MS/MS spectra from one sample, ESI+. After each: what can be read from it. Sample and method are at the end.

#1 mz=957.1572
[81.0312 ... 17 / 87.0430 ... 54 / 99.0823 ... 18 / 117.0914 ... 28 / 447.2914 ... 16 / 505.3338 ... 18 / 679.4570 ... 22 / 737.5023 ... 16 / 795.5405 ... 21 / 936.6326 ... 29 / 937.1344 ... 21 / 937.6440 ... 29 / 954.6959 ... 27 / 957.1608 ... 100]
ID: Fragments with one fitting formula: 117.0914 C6H13O2+, 87.0430 C4H7O2+. Elutes at 594 s.

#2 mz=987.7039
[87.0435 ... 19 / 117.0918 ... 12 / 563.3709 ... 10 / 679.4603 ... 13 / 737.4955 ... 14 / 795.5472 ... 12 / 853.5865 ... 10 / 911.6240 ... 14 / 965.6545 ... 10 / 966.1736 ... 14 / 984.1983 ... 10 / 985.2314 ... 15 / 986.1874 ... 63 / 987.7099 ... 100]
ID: Fragments with one fitting formula: 87.0435 C4H7O2+. Elutes at 604 s.

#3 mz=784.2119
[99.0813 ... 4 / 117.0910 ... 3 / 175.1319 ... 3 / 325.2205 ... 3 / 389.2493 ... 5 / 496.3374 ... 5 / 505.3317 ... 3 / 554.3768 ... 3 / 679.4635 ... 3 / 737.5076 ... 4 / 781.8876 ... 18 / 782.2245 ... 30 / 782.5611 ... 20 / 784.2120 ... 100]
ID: Fragments with one fitting formula: 117.0910 C6H13O2+. Elutes at 600 s.

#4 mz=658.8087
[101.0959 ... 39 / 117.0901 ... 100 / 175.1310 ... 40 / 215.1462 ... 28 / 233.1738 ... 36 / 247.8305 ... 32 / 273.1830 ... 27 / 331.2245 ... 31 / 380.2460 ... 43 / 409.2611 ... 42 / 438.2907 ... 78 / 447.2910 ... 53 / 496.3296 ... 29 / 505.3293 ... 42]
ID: Fragments with one fitting formula: 101.0959 C6H13O+. Elutes at 603 s.

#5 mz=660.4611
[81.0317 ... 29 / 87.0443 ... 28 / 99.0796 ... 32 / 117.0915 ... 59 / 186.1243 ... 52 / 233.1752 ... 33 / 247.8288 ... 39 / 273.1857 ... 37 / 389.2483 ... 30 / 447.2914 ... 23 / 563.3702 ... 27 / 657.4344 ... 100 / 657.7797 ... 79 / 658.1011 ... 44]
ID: Fragments with one fitting formula: 117.0915 C6H13O2+, 87.0443 C4H7O2+. Elutes at 598 s.

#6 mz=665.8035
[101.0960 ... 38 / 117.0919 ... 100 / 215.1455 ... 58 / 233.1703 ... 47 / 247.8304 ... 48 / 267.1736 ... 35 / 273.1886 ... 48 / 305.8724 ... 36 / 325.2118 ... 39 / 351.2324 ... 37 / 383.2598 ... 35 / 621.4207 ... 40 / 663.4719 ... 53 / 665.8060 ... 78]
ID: Likely inorganic or metal-containing ion. This scan alone may not settle the call. Estimated probability 0.77. Elutes at 596 s.

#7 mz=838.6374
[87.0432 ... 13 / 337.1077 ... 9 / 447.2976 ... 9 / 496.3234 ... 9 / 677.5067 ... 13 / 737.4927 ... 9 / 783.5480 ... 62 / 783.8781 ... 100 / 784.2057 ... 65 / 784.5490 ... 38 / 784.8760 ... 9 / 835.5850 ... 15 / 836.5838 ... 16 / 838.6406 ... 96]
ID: Best ion formula, uncertain: C46H89NNaO10+. Another ion of the same compound would help confirm this. Some main peaks are unassigned, so the spectrum may be mixed. Elutes at 593 s.

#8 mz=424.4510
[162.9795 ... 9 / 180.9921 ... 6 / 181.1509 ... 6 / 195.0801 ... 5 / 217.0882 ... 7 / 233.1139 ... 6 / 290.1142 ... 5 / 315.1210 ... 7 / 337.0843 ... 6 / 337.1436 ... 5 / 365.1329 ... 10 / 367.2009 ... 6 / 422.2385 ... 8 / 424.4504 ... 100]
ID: Best ion formula, uncertain: C28H58NO+. This scan alone may not settle the call. Elutes at 597 s.

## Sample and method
Species: Homo sapiens
Acquired on: maXis
Material: feces
Study: Danone fermentation study
Accession: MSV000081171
